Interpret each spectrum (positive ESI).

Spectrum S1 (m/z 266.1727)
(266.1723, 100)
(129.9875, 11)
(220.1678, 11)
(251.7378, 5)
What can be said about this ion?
The ion is C13H25NNaO3+. Another ion of the same compound would help confirm this. Retention time: 6.7 min.

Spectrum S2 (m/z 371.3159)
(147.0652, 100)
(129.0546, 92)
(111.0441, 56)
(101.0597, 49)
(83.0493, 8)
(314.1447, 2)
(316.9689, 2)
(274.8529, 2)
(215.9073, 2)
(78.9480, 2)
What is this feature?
Likely Di(2-ethylhexyl) adipate, CCCCC(CC)COC(=O)CCCCC(=O)OCC(CC)CCCC (C22H42O4, [M+H]+). Estimated probability 0.71. Retention time: 7.2 min.
Assigned peaks: 83.0493: C5H7O+; 101.0597: C5H9O2+; 111.0441: C6H7O2+; 129.0546: C6H9O3+; 147.0652: C6H11O4+
Possible structures for C22H42O4 [M+H]+ (probability): Di(2-ethylhexyl) adipate, CCCCC(CC)COC(=O)CCCCC(=O)OCC(CC)CCCC 0.71; bis(2,2,4-trimethylpentyl) hexanedioate, CC(C)CC(C)(C)COC(=O)CCCCC(=O)OCC(C)(C)CC(C)C 0.05; Dioctyl adipate, CCCCCCCCOC(=O)CCCCC(=O)OCCCCCCCC 0.04; none of these 0.20

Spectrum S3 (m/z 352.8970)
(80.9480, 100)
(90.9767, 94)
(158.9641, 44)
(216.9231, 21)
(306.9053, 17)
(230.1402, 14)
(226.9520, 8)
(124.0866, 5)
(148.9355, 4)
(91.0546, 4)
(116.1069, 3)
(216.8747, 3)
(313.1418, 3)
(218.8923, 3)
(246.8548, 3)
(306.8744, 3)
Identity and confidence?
Likely inorganic or metal-containing ion. Estimated probability 0.80. Retention time: 8.1 min.

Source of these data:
Source given for the study: environmental samples
Instrument: Q Exactive
Study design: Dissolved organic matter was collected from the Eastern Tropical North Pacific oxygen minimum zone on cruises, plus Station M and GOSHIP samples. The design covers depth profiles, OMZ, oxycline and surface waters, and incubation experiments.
Extract: solid phase extraction (PPL), methanol
Material: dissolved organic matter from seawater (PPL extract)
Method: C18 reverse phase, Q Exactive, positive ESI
Project: Lab ETNP 2017 and 2018
